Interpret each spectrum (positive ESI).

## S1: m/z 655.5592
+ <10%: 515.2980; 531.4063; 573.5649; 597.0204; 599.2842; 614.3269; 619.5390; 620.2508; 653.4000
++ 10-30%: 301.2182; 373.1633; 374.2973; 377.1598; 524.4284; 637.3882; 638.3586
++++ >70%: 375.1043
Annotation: Ion formula probably C38H75N2O6+. A better scan would help confirm this. Some main peaks are unassigned, so the spectrum may be mixed. Retention time: 8.7 min.

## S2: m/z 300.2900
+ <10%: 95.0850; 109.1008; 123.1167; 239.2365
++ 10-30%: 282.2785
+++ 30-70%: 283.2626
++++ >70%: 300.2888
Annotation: [M+H]+ of C18H37NO2; probably Palmitoylethanolamide, CCCCCCCCCCCCCCCC(=O)NCCO or a near isomer. Likely class: Organonitrogen compounds. (p = 0.74). Retention time: 8.8 min.
Fragment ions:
- 95.0850 C7H11+
- 109.1008 C8H13+ loss of C10H25NO2
- 123.1167 C9H15+ loss of C9H23NO2
- 239.2365 C16H31O+ loss of C2H7NO
- 282.2785 C18H36NO+ loss of H2O
- 283.2626 C18H35O2+ loss of NH3
- 300.2888 precursor
Possible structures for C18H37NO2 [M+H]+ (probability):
- 0.74 Palmitoylethanolamide, CCCCCCCCCCCCCCCC(=O)NCCO
- 0.04 2-aminoethyl hexadecanoate, CCCCCCCCCCCCCCCC(=O)OCCN
- 0.22 none of these

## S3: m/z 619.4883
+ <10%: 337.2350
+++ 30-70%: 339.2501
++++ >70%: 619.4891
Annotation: Ion formula probably C36H68NaO6+. (p = 0.90). Retention time: 8.9 min.
Fragment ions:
- 337.2350 C18H34NaO4+
- 339.2501 C18H36NaO4+
- 619.4891 precursor

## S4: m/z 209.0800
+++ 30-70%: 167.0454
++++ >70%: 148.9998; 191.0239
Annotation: Ion formula probably C11H13O4+. A better scan would help confirm this. Some main peaks are unassigned, so the spectrum may be mixed. Retention time: 8.9 min.

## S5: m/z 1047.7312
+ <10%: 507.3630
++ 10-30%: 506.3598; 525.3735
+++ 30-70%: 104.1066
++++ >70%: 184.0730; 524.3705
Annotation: The ion is C52H109N2O14P2+. (p = 0.99). Retention time: 9.0 min.
Fragment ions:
- 104.1066 C5H14NO+
- 184.0730 C5H15NO4P+

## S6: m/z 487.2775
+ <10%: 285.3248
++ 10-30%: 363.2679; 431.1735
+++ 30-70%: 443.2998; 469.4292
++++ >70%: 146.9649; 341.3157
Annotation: Ion formula probably C23H45NaO7P+. A better scan would help confirm this. Retention time: 9.1 min.

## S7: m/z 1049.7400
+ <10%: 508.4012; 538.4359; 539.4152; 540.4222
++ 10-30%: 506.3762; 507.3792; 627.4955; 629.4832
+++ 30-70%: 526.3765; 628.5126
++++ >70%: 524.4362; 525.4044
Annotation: Ion formula probably C52H109N2O14P2+. What was isolated is the M+2 isotope of that ion. Retention time: 9.1 min.

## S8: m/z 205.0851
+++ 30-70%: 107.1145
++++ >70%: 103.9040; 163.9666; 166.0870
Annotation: Ion formula probably C12H13O3+. Retention time: 9.1 min.

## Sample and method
Organism or sample type: Homo sapiens
Acquired on: LTQ Velos ETD
Sample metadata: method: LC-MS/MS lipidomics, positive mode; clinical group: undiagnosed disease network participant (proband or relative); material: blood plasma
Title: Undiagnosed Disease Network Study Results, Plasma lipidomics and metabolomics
